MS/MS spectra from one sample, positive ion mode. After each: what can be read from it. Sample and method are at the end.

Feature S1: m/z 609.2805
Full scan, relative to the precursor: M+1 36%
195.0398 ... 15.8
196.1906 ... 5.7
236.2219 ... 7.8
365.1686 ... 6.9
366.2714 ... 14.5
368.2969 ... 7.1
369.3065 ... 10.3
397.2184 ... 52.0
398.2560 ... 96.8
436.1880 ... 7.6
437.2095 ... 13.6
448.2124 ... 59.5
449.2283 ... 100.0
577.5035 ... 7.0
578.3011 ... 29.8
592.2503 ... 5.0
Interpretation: Best ion formula, uncertain: C33H41N2O9+. This scan alone may not settle the call. RT 1694 s. CE 35.

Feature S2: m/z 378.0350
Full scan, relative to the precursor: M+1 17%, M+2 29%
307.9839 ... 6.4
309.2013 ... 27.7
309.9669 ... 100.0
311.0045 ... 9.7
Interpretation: Reads as inorganic or metal-containing ion. This scan alone may not settle the call. RT 1700 s. CE 35.

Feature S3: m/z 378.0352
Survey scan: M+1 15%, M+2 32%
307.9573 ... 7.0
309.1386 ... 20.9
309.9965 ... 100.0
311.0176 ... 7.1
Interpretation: Reads as inorganic or metal-containing ion. This scan alone may not settle the call. RT 1691 s. CE 35.

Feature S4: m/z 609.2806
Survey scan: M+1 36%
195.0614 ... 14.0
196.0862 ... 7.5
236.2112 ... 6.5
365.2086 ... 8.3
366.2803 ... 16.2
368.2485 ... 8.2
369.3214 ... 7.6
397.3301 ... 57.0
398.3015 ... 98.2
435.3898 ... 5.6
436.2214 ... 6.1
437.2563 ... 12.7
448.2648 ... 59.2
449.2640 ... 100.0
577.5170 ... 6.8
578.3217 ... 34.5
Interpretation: Best ion formula, uncertain: C33H41N2O9+. This scan alone may not settle the call. RT 1683 s. CE 35.

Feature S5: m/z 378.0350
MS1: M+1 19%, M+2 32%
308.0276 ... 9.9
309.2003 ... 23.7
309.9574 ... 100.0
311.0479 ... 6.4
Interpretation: Reads as inorganic or metal-containing ion. RT 1684 s. CE 35.

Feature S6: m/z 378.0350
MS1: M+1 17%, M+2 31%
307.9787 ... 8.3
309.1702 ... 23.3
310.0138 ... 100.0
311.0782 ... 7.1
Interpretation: Reads as inorganic or metal-containing ion. This scan alone may not settle the call. RT 1695 s. CE 35.

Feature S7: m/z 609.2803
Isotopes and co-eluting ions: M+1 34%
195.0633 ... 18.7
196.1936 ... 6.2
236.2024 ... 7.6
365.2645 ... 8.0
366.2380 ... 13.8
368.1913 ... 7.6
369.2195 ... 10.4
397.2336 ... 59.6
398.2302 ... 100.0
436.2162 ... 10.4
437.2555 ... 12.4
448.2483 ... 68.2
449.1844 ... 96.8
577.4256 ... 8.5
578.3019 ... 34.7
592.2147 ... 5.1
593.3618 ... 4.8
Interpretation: Tentatively Reserpine, COC(=O)C1C2CC3c4[nH]c5cc(OC)ccc5c4CCN3CC2CC(OC(=O)c2cc(OC)c(OC)c(OC)c2)C1OC (C33H40N2O9, [M+H]+). This scan alone may not settle the call. RT 1701 s. CE 35.
Peak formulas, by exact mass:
  195.0633 = C10H11O4+
  236.2024 = C15H26NO+
  368.1913 = C15H30NO9+
  448.2483 = C28H34NO4+
Candidates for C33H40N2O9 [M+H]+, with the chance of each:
  Reserpine, COC(=O)C1C2CC3c4[nH]c5cc(OC)ccc5c4CCN3CC2CC(OC(=O)c2cc(OC)c(OC)c(OC)c2)C1OC: 58%
  Methoserpidine, COC(=O)C1C2CC3c4[nH]c5ccc(OC)cc5c4CCN3CC2CC(OC(=O)c2cc(OC)c(OC)c(OC)c2)C1OC: 4%
  none of these: 38%

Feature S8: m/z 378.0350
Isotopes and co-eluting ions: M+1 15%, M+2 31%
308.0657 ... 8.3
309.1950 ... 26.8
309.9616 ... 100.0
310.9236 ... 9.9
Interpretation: Reads as inorganic or metal-containing ion. RT 1689 s. CE 35.

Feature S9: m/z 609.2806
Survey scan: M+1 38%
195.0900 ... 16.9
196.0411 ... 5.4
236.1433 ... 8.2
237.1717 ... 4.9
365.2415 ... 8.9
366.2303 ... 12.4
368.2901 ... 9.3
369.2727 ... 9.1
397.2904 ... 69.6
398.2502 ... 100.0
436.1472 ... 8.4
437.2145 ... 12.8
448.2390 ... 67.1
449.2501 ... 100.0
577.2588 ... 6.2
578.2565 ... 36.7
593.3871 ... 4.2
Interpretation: Tentatively Reserpine, COC(=O)C1C2CC3c4[nH]c5cc(OC)ccc5c4CCN3CC2CC(OC(=O)c2cc(OC)c(OC)c(OC)c2)C1OC (C33H40N2O9, [M+H]+). This scan alone may not settle the call. RT 1698 s. CE 35.
Peak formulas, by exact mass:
  195.0900 = C13H11N2+
  236.1433 = C17H18N+
  365.2415 = C20H33N2O4+
  397.2904 = C30H37+
  577.2588 = C32H37N2O8+ (loss of CH4O)
Candidates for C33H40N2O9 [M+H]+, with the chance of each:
  Reserpine, COC(=O)C1C2CC3c4[nH]c5cc(OC)ccc5c4CCN3CC2CC(OC(=O)c2cc(OC)c(OC)c(OC)c2)C1OC: 58%
  Methoserpidine, COC(=O)C1C2CC3c4[nH]c5ccc(OC)cc5c4CCN3CC2CC(OC(=O)c2cc(OC)c(OC)c(OC)c2)C1OC: 5%
  none of these: 37%

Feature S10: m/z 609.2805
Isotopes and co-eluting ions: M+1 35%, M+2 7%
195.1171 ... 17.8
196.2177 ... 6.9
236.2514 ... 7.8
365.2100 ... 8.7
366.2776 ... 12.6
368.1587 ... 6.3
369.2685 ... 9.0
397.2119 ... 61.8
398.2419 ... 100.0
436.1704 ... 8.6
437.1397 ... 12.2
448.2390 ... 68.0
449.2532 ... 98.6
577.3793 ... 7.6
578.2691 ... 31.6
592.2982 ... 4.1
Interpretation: Tentatively Reserpine, COC(=O)C1C2CC3c4[nH]c5cc(OC)ccc5c4CCN3CC2CC(OC(=O)c2cc(OC)c(OC)c(OC)c2)C1OC (C33H40N2O9, [M+H]+). This scan alone may not settle the call. RT 1700 s. CE 35.
Peak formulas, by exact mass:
  195.1171 = C15H15+
  366.2776 = C25H36NO+
  397.2119 = C23H29N2O4+
Candidates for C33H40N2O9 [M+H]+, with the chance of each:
  Reserpine, COC(=O)C1C2CC3c4[nH]c5cc(OC)ccc5c4CCN3CC2CC(OC(=O)c2cc(OC)c(OC)c(OC)c2)C1OC: 52%
  Methoserpidine, COC(=O)C1C2CC3c4[nH]c5ccc(OC)cc5c4CCN3CC2CC(OC(=O)c2cc(OC)c(OC)c(OC)c2)C1OC: 4%
  none of these: 44%

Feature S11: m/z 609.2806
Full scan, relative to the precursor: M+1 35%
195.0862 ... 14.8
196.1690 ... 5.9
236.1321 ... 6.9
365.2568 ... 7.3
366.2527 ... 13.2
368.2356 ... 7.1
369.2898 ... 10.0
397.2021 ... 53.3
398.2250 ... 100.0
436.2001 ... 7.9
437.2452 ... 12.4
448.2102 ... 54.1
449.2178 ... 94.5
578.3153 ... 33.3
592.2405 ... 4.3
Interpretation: Best ion formula, uncertain: C33H41N2O9+. This scan alone may not settle the call. RT 1703 s. CE 35.
Peak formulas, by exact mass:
  195.0862 = C7H15O6+
  196.1690 = C12H22NO+
  368.2356 = C27H30N+
  397.2021 = C24H29O5+
  448.2102 = C27H30NO5+
  449.2178 = C24H33O8+

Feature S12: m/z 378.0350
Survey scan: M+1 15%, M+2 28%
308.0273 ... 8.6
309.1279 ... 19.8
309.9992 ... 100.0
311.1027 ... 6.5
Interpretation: Reads as inorganic or metal-containing ion. This scan alone may not settle the call. RT 1697 s. CE 35.

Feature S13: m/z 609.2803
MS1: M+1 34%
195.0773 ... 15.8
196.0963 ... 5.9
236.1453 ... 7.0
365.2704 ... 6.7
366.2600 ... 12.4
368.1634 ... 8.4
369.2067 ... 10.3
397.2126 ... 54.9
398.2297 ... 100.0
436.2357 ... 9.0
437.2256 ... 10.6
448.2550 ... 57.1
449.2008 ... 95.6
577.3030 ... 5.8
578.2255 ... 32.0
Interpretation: Tentatively Reserpine, COC(=O)C1C2CC3c4[nH]c5cc(OC)ccc5c4CCN3CC2CC(OC(=O)c2cc(OC)c(OC)c(OC)c2)C1OC (C33H40N2O9, [M+H]+). This scan alone may not settle the call. RT 1685 s. CE 35.
Peak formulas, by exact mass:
  195.0773 = C9H11N2O3+
  196.0963 = C10H14NO3+
  236.1453 = C17H18N+
  368.1634 = C25H22NO2+
  369.2067 = C23H29O4+
  437.2256 = C22H33N2O7+
Candidates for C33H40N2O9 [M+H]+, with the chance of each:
  Reserpine, COC(=O)C1C2CC3c4[nH]c5cc(OC)ccc5c4CCN3CC2CC(OC(=O)c2cc(OC)c(OC)c(OC)c2)C1OC: 52%
  Methoserpidine, COC(=O)C1C2CC3c4[nH]c5ccc(OC)cc5c4CCN3CC2CC(OC(=O)c2cc(OC)c(OC)c(OC)c2)C1OC: 6%
  none of these: 42%

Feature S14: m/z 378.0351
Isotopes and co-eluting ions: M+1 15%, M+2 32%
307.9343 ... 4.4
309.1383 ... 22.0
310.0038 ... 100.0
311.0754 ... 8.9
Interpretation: Reads as inorganic or metal-containing ion. This scan alone may not settle the call. RT 1702 s. CE 35.

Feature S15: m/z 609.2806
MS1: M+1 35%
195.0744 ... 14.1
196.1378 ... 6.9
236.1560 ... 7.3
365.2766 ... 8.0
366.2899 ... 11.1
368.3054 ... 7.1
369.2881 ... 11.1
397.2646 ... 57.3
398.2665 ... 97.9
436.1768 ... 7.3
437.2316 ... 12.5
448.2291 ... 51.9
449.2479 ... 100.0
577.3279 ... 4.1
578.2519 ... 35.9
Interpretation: Tentatively Reserpine, COC(=O)C1C2CC3c4[nH]c5cc(OC)ccc5c4CCN3CC2CC(OC(=O)c2cc(OC)c(OC)c(OC)c2)C1OC (C33H40N2O9, [M+H]+). This scan alone may not settle the call. RT 1687 s. CE 35.
Peak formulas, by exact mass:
  397.2646 = C28H33N2+
  436.1768 = C25H26NO6+
Candidates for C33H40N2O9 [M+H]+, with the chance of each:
  Reserpine, COC(=O)C1C2CC3c4[nH]c5cc(OC)ccc5c4CCN3CC2CC(OC(=O)c2cc(OC)c(OC)c(OC)c2)C1OC: 52%
  Methoserpidine, COC(=O)C1C2CC3c4[nH]c5ccc(OC)cc5c4CCN3CC2CC(OC(=O)c2cc(OC)c(OC)c(OC)c2)C1OC: 6%
  none of these: 42%

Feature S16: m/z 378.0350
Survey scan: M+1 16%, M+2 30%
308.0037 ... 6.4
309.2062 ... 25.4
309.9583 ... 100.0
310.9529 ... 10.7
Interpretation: Reads as inorganic or metal-containing ion. RT 1704 s. CE 35.

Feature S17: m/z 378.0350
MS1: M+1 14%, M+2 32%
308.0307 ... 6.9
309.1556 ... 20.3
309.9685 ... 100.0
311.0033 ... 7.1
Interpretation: Reads as inorganic or metal-containing ion. This scan alone may not settle the call. RT 1682 s. CE 35.

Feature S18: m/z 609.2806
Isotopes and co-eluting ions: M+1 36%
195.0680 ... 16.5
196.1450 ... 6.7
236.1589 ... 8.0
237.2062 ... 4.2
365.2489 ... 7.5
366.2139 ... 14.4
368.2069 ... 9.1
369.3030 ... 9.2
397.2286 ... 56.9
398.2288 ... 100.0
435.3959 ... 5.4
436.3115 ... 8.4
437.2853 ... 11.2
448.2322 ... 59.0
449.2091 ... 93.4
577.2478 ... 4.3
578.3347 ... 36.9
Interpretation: Tentatively Reserpine, COC(=O)C1C2CC3c4[nH]c5cc(OC)ccc5c4CCN3CC2CC(OC(=O)c2cc(OC)c(OC)c(OC)c2)C1OC (C33H40N2O9, [M+H]+). This scan alone may not settle the call. RT 1692 s. CE 35.
Peak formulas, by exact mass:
  365.2489 = C25H33O2+
  366.2139 = C16H32NO8+
  368.2069 = C19H30NO6+
  397.2286 = C27H29N2O+
  437.2853 = C32H37O+
  448.2322 = C24H34NO7+
Candidates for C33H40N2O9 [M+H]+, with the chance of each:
  Reserpine, COC(=O)C1C2CC3c4[nH]c5cc(OC)ccc5c4CCN3CC2CC(OC(=O)c2cc(OC)c(OC)c(OC)c2)C1OC: 58%
  Methoserpidine, COC(=O)C1C2CC3c4[nH]c5ccc(OC)cc5c4CCN3CC2CC(OC(=O)c2cc(OC)c(OC)c(OC)c2)C1OC: 4%
  none of these: 38%

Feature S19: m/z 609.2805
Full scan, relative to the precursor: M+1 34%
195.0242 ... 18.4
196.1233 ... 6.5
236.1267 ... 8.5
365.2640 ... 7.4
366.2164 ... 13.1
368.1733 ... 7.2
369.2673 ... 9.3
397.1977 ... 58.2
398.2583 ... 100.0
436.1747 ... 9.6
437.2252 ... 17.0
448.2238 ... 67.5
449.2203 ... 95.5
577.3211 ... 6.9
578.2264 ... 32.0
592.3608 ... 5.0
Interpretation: Tentatively Reserpine, COC(=O)C1C2CC3c4[nH]c5cc(OC)ccc5c4CCN3CC2CC(OC(=O)c2cc(OC)c(OC)c(OC)c2)C1OC (C33H40N2O9, [M+H]+). This scan alone may not settle the call. RT 1696 s. CE 35.
Peak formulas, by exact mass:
  236.1267 = C13H18NO3+
  436.1747 = C25H26NO6+
  437.2252 = C22H33N2O7+
Candidates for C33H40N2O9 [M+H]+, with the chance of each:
  Reserpine, COC(=O)C1C2CC3c4[nH]c5cc(OC)ccc5c4CCN3CC2CC(OC(=O)c2cc(OC)c(OC)c(OC)c2)C1OC: 58%
  Methoserpidine, COC(=O)C1C2CC3c4[nH]c5ccc(OC)cc5c4CCN3CC2CC(OC(=O)c2cc(OC)c(OC)c(OC)c2)C1OC: 5%
  none of these: 37%

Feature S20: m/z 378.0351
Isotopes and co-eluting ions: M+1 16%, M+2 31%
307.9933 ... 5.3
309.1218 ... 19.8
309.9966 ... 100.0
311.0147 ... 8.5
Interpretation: Reads as inorganic or metal-containing ion. This scan alone may not settle the call. RT 1686 s. CE 35.

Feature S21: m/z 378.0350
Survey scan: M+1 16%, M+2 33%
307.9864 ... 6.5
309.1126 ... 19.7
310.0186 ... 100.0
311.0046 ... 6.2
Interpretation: Reads as inorganic or metal-containing ion. This scan alone may not settle the call. RT 1693 s. CE 35.

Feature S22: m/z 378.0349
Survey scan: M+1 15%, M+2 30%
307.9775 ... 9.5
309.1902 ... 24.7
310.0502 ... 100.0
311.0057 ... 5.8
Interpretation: Reads as inorganic or metal-containing ion. This scan alone may not settle the call. RT 1687 s. CE 35.

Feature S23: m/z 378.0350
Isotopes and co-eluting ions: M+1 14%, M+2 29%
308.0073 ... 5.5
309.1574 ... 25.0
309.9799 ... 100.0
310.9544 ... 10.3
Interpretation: Reads as inorganic or metal-containing ion. RT 1706 s. CE 35.

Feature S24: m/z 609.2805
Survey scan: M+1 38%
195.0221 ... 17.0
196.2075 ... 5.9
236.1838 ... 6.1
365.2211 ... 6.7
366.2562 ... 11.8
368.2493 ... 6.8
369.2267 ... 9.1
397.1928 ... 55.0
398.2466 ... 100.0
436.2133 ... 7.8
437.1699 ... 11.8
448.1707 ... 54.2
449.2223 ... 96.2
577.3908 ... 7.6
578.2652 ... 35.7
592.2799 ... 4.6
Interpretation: Tentatively Reserpine, COC(=O)C1C2CC3c4[nH]c5cc(OC)ccc5c4CCN3CC2CC(OC(=O)c2cc(OC)c(OC)c(OC)c2)C1OC (C33H40N2O9, [M+H]+). This scan alone may not settle the call. RT 1705 s. CE 35.
Peak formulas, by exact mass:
  196.2075 = C13H26N+
  236.1838 = C11H26NO4+
  365.2211 = C23H29N2O2+
  398.2466 = C28H32NO+
  436.2133 = C26H30NO5+
  437.1699 = C24H25N2O6+
  449.2223 = C30H29N2O2+
Candidates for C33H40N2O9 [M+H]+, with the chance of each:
  Reserpine, COC(=O)C1C2CC3c4[nH]c5cc(OC)ccc5c4CCN3CC2CC(OC(=O)c2cc(OC)c(OC)c(OC)c2)C1OC: 52%
  Methoserpidine, COC(=O)C1C2CC3c4[nH]c5ccc(OC)cc5c4CCN3CC2CC(OC(=O)c2cc(OC)c(OC)c(OC)c2)C1OC: 4%
  none of these: 44%

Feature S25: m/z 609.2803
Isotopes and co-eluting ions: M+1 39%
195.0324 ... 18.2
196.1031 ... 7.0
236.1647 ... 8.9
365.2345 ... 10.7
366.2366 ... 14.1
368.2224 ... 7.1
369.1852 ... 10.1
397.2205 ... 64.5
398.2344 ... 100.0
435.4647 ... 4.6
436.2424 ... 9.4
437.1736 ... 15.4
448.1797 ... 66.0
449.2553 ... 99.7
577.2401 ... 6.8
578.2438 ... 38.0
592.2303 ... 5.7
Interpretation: Tentatively Reserpine, COC(=O)C1C2CC3c4[nH]c5cc(OC)ccc5c4CCN3CC2CC(OC(=O)c2cc(OC)c(OC)c(OC)c2)C1OC (C33H40N2O9, [M+H]+). This scan alone may not settle the call. RT 1688 s. CE 35.
Peak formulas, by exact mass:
  236.1647 = C14H22NO2+
  365.2345 = C21H33O5+
  368.2224 = C23H30NO3+
  398.2344 = C24H32NO4+
  437.1736 = C24H25N2O6+
  448.1797 = C26H26NO6+
  578.2438 = C32H36NO9+ (loss of CH5N)
Candidates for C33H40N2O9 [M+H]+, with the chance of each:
  Reserpine, COC(=O)C1C2CC3c4[nH]c5cc(OC)ccc5c4CCN3CC2CC(OC(=O)c2cc(OC)c(OC)c(OC)c2)C1OC: 52%
  Methoserpidine, COC(=O)C1C2CC3c4[nH]c5ccc(OC)cc5c4CCN3CC2CC(OC(=O)c2cc(OC)c(OC)c(OC)c2)C1OC: 4%
  none of these: 44%

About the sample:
Listed for the study as a whole: Jatropha curcas, blank sample
Acquired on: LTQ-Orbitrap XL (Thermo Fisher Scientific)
Sample: dev stage: stage 4; organism: Jatropha curcas; isolate: KDRI2022_SE15_JC0004; tissue: fruit
Data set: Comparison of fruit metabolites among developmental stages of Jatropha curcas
